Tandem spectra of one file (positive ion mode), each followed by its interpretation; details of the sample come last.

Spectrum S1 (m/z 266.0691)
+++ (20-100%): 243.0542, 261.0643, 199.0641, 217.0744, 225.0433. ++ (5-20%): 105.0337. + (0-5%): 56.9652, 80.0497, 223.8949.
Likely metal adduct ion. RT 2.4 min.

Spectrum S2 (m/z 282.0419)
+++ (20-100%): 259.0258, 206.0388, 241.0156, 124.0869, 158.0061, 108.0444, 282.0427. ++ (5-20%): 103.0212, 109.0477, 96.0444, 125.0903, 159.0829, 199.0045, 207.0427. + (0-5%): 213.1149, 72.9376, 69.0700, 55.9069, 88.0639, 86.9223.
By mass alone: 108.0444 C6H6NO+, 96.0444 C5H6NO+. RT 2.4 min.

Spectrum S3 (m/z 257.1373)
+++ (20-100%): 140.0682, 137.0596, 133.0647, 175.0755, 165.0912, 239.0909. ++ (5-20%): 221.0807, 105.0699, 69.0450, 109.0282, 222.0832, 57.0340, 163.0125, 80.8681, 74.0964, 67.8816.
Likely formula C13H20O5 ([M+H]+, ion C13H21O5+). This scan alone may not settle the call. RT 2.4 min.
Assigned peaks: 57.0340 C3H5O+; 105.0699 C8H9+; 109.0282 C6H5O2+; 133.0647 C9H9O+; 137.0596 C8H9O2+; 165.0912 C10H13O2+; 175.0755 C11H11O2+
Possible structures for C13H20O5 [M+H]+ (probability): 2-[4-(3-Hydroxypropyl)-2-methoxyphenoxy]-1,3-propanediol, COc1cc(CCCO)ccc1OC(CO)CO 45%; other 55%

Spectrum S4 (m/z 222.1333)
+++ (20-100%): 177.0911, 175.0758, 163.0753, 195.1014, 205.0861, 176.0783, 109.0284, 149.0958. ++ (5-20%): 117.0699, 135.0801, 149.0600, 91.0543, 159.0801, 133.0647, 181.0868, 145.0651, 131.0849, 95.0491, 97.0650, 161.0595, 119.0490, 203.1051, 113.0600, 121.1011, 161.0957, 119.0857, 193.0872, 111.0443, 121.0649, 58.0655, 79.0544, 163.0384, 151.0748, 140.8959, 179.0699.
By mass alone: 58.0655 C3H8N+. RT 2.4 min.

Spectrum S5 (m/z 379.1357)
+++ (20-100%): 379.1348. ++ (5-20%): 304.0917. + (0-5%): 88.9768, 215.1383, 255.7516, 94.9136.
Tentative composition C17H24NaO8+. This scan alone may not settle the call. RT 2.5 min.
Assigned peaks: 304.0917 C14H17NaO6+•; 379.1348 C17H24NaO8+ (precursor)

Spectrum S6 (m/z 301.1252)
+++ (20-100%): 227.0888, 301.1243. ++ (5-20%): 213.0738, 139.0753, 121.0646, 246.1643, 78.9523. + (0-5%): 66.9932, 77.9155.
Tentative composition C12H22NaO7+. RT 2.5 min.
Assigned peaks: 121.0646 C8H9O+; 139.0753 C8H11O2+; 213.0738 C8H14NaO5+; 227.0888 C9H16NaO5+; 301.1243 C12H22NaO7+ (precursor)

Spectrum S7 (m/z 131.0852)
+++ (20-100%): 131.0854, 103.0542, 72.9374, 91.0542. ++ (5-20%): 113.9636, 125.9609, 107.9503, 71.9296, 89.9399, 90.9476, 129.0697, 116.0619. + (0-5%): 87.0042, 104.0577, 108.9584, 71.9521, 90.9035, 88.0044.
Composition C10H11+; not identified further. RT 2.5 min.

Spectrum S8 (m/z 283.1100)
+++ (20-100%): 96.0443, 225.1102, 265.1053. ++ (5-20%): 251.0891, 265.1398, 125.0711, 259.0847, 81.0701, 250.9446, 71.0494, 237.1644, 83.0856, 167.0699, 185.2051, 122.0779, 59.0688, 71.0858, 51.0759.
By mass alone: 125.0711 C6H9N2O+, 96.0443 C5H6NO+, 83.0856 C6H11+, 81.0701 C6H9+, 71.0858 C5H11+, 71.0494 C4H7O+. RT 2.6 min.

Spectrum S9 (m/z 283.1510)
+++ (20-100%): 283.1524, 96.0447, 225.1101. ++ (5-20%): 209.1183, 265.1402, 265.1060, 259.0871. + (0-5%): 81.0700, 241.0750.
Mass differences fit H2O to 265.1402. By mass alone: 81.0700 C6H9+. RT 2.6 min.

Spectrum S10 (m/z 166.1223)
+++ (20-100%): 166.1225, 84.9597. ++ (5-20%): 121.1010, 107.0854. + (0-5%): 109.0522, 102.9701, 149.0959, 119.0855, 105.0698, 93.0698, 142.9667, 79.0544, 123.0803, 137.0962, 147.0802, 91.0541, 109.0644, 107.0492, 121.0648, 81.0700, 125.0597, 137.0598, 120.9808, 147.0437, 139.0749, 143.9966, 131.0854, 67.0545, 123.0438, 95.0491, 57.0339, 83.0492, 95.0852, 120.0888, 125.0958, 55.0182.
Composition C10H16NO+; not identified further. RT 2.6 min.
Assigned peaks: 57.0339 C3H5O+; 67.0545 C5H7+; 79.0544 C6H7+; 81.0700 C6H9+; 83.0492 C5H7O+; 91.0541 C7H7+; 93.0698 C7H9+; 95.0491 C6H7O+; 95.0852 C7H11+; 105.0698 C8H9+; 107.0492 C7H7O+; 107.0854 C8H11+; 109.0522 C6H7NO+•; 109.0644 C7H9O+; 119.0855 C9H11+; 121.0648 C8H9O+; 121.1010 C9H13+; 123.0803 C8H11O+; 125.0958 C8H13O+; 131.0854 C10H11+; 137.0962 C9H13O+; 149.0959 C10H13O+; 166.1225 C10H16NO+ (precursor)

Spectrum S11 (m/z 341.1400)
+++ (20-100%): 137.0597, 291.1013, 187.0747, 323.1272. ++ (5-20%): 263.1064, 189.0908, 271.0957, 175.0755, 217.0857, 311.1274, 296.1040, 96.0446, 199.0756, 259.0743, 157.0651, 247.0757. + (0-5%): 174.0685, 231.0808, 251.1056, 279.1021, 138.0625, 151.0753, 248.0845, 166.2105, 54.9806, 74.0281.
By mass alone: 137.0597 C8H9O2+, 96.0446 C5H6NO+. RT 2.6 min.

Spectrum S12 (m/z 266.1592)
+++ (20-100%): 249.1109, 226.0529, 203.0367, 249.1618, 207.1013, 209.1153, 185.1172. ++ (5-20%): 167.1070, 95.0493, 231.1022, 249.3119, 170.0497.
By mass alone: 95.0493 C6H7O+. RT 2.7 min.

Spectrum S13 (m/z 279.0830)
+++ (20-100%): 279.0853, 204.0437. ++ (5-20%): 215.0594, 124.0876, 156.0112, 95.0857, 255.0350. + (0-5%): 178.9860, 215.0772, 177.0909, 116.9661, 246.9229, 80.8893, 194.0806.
Tentative composition C12H16NaO6+. Another ion of the same compound would help confirm this. RT 2.7 min.

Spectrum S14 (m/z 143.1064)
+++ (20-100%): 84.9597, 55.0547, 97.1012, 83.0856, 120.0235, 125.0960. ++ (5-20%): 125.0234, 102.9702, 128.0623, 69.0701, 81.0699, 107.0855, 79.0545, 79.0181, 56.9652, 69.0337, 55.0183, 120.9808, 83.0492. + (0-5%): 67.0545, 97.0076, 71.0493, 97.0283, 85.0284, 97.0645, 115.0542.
Likely formula C8H14O2 ([M+H]+, ion C8H15O2+). RT 2.7 min.
Assigned peaks: 55.0183 C3H3O+; 55.0547 C4H7+; 67.0545 C5H7+; 69.0337 C4H5O+; 69.0701 C5H9+; 71.0493 C4H7O+; 79.0545 C6H7+; 81.0699 C6H9+; 83.0492 C5H7O+; 83.0856 C6H11+; 97.1012 C7H13+; 107.0855 C8H11+; 125.0960 C8H13O+
Possible structures for C8H14O2 [M+H]+ (probability): CCCC1CCCC(=O)O1 22%; gamma-Octanolactone, CCCCC1CCC(=O)O1 8%; 4,7-dimethyloxepan-2-one, CC1CCC(C)OC(=O)C1 3%; other 67%

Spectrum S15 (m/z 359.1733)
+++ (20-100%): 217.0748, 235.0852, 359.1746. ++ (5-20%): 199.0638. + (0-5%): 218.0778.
Likely metal adduct ion. RT 2.8 min.

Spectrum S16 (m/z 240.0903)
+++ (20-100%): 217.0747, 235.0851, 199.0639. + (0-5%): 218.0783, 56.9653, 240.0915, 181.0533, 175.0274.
Likely metal adduct ion. RT 2.8 min.

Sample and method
Acquired on: Q Exactive
Preparation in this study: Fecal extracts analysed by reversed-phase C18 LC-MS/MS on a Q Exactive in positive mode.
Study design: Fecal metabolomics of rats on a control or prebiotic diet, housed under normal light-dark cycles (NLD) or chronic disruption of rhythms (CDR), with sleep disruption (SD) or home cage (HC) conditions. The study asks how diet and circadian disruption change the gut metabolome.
Run type: medium control
Project: ONR Primary - Rat - fecal
